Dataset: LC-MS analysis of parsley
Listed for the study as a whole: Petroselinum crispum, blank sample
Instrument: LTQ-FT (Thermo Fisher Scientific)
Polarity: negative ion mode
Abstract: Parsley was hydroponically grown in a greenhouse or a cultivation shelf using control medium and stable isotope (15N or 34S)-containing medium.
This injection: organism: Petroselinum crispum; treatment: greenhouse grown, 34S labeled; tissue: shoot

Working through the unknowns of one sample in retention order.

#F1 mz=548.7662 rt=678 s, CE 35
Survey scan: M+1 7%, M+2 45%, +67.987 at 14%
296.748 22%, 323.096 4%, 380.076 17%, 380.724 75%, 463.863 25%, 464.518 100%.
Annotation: Reads as inorganic or metal-containing ion. Confidence 0.65.

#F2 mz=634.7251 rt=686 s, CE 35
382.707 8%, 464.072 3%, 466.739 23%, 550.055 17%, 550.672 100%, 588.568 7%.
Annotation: Reads as inorganic or metal-containing ion. Confidence 0.65.

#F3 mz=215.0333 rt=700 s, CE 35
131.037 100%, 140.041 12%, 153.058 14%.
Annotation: Best ion formula, uncertain: C5H12O7P-. This scan alone may not settle the call. Some main peaks are unassigned, so the spectrum may be mixed.

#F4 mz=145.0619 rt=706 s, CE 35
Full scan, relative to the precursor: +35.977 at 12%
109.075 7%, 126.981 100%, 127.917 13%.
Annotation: Best ion formula, uncertain: C5H9N2O3-. Some main peaks are unassigned, so the spectrum may be mixed.

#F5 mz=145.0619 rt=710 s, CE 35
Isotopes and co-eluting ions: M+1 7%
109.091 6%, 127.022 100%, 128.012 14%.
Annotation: Best ion formula, uncertain: C5H9N2O3-. Some main peaks are unassigned, so the spectrum may be mixed.

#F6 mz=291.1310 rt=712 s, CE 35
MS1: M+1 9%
127.152 2%, 145.073 100% C4H9N4O2-.
Annotation: The ion is C10H19N4O6-. This scan alone may not settle the call. Confidence 0.98.
Candidates for C5H10N2O3 [2M-H]-, with the chance of each: Glutamine, NC(=O)CCC(N)C(=O)O: 0.30; something else: 0.70

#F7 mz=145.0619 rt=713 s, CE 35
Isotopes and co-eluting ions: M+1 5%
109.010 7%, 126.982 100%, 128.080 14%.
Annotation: Best ion formula, uncertain: C5H9N2O3-. Some main peaks are unassigned, so the spectrum may be mixed.

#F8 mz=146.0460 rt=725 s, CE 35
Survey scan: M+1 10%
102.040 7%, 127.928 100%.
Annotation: Best ion formula, uncertain: C5H8NO4-. This scan alone may not settle the call. Some main peaks are unassigned, so the spectrum may be mixed.

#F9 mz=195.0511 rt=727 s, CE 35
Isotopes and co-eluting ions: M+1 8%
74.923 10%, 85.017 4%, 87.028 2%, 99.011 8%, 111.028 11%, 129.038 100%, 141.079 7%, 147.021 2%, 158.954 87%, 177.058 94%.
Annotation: Best ion formula, uncertain: C6H11O7-. This scan alone may not settle the call. Some main peaks are unassigned, so the spectrum may be mixed.

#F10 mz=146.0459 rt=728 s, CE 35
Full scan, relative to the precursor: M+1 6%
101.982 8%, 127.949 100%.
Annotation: Best ion formula, uncertain: C5H8NO4-. This scan alone may not settle the call. Some main peaks are unassigned, so the spectrum may be mixed.

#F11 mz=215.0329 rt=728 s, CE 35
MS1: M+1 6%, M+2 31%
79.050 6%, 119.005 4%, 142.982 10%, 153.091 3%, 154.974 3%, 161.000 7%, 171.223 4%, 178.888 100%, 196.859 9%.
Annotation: Best ion formula, uncertain: C5H12O7P-. This scan alone may not settle the call. Some main peaks are unassigned, so the spectrum may be mixed.

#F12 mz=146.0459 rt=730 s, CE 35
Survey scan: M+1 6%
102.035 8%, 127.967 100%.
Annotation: Best ion formula, uncertain: C5H8NO4-. This scan alone may not settle the call. Some main peaks are unassigned, so the spectrum may be mixed.

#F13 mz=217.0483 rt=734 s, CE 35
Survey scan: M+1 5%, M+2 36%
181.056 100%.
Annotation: Best ion formula, uncertain: C6H14ClO6-. This ion alone may not settle the call. Some main peaks are unassigned, so the spectrum may be mixed.

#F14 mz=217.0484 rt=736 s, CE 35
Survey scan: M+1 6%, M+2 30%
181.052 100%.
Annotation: Best ion formula, uncertain: C6H14ClO6-. This ion alone may not settle the call. Some main peaks are unassigned, so the spectrum may be mixed.

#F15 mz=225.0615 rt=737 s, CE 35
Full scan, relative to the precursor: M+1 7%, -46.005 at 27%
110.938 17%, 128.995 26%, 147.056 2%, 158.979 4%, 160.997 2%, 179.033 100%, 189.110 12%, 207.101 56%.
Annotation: Best ion formula, uncertain: C7H13O8-. This scan alone may not settle the call. Some main peaks are unassigned, so the spectrum may be mixed.

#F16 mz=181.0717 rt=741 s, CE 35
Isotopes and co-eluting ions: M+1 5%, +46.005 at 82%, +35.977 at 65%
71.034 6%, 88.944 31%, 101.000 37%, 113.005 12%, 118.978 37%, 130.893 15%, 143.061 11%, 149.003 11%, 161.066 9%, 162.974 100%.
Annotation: Best ion formula, uncertain: C6H13O6-. Some main peaks are unassigned, so the spectrum may be mixed.

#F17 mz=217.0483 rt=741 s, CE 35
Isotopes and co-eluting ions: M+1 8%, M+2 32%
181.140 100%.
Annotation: Best ion formula, uncertain: C6H14ClO6-. This ion alone may not settle the call. Some main peaks are unassigned, so the spectrum may be mixed.

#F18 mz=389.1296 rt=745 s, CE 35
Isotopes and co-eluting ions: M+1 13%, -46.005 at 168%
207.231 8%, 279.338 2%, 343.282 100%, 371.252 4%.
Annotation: Best ion formula, uncertain: C13H25O13-. This ion alone may not settle the call. Some main peaks are unassigned, so the spectrum may be mixed.

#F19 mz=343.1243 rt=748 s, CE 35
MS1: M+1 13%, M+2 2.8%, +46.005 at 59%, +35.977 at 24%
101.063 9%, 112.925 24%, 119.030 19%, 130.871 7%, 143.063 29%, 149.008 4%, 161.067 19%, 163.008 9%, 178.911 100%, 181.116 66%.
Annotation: Best ion formula, uncertain: C12H23O11-. This scan alone may not settle the call. Some main peaks are unassigned, so the spectrum may be mixed.

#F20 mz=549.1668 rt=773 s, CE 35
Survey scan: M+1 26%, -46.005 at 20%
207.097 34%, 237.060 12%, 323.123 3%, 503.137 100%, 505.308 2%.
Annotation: Best ion formula, uncertain: C19H33O18-. This scan alone may not settle the call. Some main peaks are unassigned, so the spectrum may be mixed.

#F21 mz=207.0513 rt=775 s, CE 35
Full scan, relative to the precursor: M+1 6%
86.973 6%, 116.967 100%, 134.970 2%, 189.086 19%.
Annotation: Best ion formula, uncertain: C7H11O7-. This scan alone may not settle the call. Some main peaks are unassigned, so the spectrum may be mixed.

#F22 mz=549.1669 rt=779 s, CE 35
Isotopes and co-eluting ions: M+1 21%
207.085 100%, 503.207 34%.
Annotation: Best ion formula, uncertain: C19H33O18-. This scan alone may not settle the call. Some main peaks are unassigned, so the spectrum may be mixed.

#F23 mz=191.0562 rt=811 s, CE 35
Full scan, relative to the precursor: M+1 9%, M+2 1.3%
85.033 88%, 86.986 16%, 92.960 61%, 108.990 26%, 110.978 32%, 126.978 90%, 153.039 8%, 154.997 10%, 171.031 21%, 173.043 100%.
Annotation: Likely formula C7H12O6 ([M-H]-, ion C7H11O6-). Some main peaks are unassigned, so the spectrum may be mixed.

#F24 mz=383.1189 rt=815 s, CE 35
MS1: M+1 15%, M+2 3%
191.019 100% C6H7O7-, 192.086 6%.
Annotation: [2M-H]- of C7H12O6; a weak lead is Quinic acid, O=C(O)C1(O)CC(O)C(O)C(O)C1 or something close to it. This ion alone may not settle the call. Confidence 0.52.

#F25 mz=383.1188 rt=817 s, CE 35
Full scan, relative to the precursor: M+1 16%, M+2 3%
191.057 100% C7H11O6-, 192.099 32%.
Annotation: Best ion formula, uncertain: C14H23O12-. This ion alone may not settle the call. Confidence 0.57.

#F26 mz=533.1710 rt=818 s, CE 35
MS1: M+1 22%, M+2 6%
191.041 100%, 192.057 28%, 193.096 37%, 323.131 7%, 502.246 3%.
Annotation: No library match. Tentative formulas, best first: C24H29N4O8S- (score 0.17, explains 93%).

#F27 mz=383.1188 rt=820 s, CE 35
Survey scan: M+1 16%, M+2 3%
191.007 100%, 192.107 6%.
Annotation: Best ion formula, uncertain: C14H23O12-. This ion alone may not settle the call. Some main peaks are unassigned, so the spectrum may be mixed.

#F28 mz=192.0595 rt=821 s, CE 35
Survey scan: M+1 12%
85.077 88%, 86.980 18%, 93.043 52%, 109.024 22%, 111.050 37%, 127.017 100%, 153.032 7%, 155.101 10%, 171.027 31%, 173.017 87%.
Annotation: Best ion formula, uncertain: C7H11O6-. What was isolated is the M+1 isotope of that ion.

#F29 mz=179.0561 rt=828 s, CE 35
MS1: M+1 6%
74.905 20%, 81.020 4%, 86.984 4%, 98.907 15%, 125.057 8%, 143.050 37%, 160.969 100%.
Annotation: Best ion formula, uncertain: C6H11O6-. Some main peaks are unassigned, so the spectrum may be mixed.

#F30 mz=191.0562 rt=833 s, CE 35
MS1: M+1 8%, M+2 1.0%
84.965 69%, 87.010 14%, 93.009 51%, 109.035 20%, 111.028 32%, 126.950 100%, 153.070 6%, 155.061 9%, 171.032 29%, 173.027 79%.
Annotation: Best ion formula, uncertain: C7H11O6-. Some main peaks are unassigned, so the spectrum may be mixed.
